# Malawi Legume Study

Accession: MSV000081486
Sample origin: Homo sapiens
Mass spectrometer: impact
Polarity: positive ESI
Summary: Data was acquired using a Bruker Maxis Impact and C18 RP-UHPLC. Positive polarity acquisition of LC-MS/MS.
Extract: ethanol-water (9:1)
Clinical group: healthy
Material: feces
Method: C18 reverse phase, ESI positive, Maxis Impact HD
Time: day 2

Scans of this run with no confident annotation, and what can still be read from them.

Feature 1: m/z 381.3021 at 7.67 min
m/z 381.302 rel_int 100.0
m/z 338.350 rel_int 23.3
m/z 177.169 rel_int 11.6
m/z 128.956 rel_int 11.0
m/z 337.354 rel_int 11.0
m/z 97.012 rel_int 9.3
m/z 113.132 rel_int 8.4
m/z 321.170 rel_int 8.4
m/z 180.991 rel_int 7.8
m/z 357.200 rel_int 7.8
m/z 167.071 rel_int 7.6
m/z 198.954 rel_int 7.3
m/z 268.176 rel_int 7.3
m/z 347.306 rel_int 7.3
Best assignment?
Ion formula probably C23H41O4+. A better scan would help confirm this.

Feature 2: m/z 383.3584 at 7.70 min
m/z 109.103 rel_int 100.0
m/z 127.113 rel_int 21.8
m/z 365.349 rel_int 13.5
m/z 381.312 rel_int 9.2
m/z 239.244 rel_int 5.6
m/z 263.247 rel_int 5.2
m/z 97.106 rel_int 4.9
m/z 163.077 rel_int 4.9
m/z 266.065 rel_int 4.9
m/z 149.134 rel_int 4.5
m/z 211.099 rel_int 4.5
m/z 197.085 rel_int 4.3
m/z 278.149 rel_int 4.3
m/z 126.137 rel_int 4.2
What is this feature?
The ion is C24H47O3+. A better scan would help confirm this. Confidence 0.94.
Fragment ions: 109.103 C8H13+ | 127.113 C8H15O+

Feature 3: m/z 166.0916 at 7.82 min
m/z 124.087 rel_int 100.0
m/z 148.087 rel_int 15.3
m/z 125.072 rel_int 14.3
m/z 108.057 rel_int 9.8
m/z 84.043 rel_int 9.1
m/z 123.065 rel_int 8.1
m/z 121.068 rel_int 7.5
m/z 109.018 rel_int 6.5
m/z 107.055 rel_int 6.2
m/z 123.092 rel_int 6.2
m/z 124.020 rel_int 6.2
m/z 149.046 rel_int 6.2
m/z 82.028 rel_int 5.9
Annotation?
Not annotated.
